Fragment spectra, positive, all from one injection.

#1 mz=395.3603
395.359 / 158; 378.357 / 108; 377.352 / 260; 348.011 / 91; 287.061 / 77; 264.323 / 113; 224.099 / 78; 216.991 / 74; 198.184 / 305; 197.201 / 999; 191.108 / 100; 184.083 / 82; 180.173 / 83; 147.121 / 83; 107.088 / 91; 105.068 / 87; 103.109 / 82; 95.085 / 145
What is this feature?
Not annotated. Retention time: 6.0 min.

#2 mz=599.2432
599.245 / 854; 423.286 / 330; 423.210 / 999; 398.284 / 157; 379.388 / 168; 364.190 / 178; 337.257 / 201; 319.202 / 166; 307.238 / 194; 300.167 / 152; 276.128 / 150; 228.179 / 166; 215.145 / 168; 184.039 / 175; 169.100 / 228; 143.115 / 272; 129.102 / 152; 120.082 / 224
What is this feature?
Neutral losses: C6H8O6 to 423.210. Small ions: 169.100 C13H13+, 129.102 C6H13N2O+. Retention time: 4.6 min.

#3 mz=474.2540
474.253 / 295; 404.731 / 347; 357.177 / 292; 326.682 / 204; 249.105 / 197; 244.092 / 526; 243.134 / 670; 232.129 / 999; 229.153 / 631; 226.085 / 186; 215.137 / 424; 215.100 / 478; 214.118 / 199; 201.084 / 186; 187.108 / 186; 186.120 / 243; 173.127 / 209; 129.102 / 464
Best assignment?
Small ions: 129.102 C6H13N2O+. Retention time: 2.7 min.

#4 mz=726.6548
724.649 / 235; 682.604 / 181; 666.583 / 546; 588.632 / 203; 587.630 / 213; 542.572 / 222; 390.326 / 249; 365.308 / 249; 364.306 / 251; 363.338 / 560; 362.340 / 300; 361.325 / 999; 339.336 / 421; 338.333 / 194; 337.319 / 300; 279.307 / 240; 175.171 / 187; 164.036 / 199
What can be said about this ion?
Unknown. Retention time: 11.5 min.

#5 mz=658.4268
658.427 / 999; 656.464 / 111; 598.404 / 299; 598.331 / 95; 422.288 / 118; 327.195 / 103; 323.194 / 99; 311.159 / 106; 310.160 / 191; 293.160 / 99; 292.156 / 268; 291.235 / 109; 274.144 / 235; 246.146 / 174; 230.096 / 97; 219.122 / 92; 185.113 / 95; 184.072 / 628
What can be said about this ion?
Neutral losses: C2H4O2 to 598.404. Retention time: 9.1 min.

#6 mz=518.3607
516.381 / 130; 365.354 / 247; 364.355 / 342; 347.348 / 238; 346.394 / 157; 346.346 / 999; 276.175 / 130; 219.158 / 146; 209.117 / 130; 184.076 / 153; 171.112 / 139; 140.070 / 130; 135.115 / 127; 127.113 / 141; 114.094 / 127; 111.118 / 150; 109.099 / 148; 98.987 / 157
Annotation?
No annotation. Retention time: 7.3 min.

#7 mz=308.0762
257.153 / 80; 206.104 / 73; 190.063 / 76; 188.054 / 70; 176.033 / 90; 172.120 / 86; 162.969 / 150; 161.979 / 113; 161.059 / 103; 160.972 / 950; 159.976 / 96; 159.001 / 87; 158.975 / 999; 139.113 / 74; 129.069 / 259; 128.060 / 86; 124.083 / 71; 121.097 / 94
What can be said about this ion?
Small ions: 121.097 C4H13N2O2+. Retention time: 4.8 min.

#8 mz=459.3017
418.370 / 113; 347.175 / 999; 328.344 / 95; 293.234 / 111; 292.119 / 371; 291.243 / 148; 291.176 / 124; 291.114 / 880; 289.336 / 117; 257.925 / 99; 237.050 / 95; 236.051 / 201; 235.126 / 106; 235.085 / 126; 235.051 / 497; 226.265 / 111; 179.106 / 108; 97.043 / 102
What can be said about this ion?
Likely formula C28H43O3P ([M+H]+, ion C28H44O3P+). Likely class: Benzene and substituted derivatives. A better scan would help confirm this. Retention time: 10.5 min.
Peaks:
347.175: C20H28O3P+
291.114: C16H20O3P+
235.051: C12H12O3P+
Ranked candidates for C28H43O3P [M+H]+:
bis(2,4-ditert-butylphenyl) hydrogen phosphite, CC(C)(C)c1ccc(OP(O)Oc2ccc(C(C)(C)C)cc2C(C)(C)C)c(C(C)(C)C)c1, p=0.44
bis(3,5-ditert-butylphenyl) hydrogen phosphite, CC(C)(C)c1cc(OP(O)Oc2cc(C(C)(C)C)cc(C(C)(C)C)c2)cc(C(C)(C)C)c1, p=0.03
bis(3,4-ditert-butylphenyl) hydrogen phosphite, CC(C)(C)c1ccc(OP(O)Oc2ccc(C(C)(C)C)c(C(C)(C)C)c2)cc1C(C)(C)C, p=0.03
something else, p=0.50

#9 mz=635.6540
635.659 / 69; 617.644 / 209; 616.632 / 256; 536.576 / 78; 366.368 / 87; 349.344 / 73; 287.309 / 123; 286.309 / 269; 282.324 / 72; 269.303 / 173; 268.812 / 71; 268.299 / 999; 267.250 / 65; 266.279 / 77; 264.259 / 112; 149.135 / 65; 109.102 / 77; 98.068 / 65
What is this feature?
Neutral losses: H2O to 617.644. Small ions: 109.102 C8H13+. Retention time: 12.8 min.

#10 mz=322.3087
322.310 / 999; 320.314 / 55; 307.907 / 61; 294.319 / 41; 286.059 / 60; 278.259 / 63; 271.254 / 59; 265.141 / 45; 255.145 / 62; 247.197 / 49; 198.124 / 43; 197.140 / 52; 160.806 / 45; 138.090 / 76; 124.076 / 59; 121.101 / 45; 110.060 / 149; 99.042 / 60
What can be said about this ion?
Small ions: 121.101 C9H13+, 110.060 C6H8NO+. Formula candidates: C21H40NO+ 0.15. Retention time: 10.0 min.

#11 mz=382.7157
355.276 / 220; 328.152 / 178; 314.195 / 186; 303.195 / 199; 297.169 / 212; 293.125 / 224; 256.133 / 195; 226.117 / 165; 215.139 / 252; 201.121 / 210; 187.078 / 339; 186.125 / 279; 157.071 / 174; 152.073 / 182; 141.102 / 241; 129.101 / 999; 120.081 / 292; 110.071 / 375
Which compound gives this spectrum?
Small ions: 120.081 C8H10N+. Retention time: 3.8 min.

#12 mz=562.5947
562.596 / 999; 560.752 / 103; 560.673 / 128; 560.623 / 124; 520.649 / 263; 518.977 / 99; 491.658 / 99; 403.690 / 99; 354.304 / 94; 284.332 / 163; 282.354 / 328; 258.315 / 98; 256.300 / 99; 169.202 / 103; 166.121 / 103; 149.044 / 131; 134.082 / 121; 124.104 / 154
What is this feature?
Small ions: 134.082 C5H12NO3+. Retention time: 11.4 min.

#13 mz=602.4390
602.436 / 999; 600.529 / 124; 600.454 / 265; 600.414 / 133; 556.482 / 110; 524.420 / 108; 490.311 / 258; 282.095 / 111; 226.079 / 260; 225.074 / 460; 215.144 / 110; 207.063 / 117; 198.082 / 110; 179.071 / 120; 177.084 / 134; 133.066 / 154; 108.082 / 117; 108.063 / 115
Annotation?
Unassigned. Retention time: 9.6 min.

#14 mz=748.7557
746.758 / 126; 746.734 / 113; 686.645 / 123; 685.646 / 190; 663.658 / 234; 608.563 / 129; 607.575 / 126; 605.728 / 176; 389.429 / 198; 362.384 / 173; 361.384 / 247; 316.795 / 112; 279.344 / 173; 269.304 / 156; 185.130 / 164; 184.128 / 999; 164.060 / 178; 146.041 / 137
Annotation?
Unassigned. Retention time: 11.1 min.

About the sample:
Source given for the study: Pseudomonas aeruginosa group
Acquired on: maXis
Sample metadata: health: cystic fibrosis; material: sputum (uncultured)
Project: WinCF pH Experiments
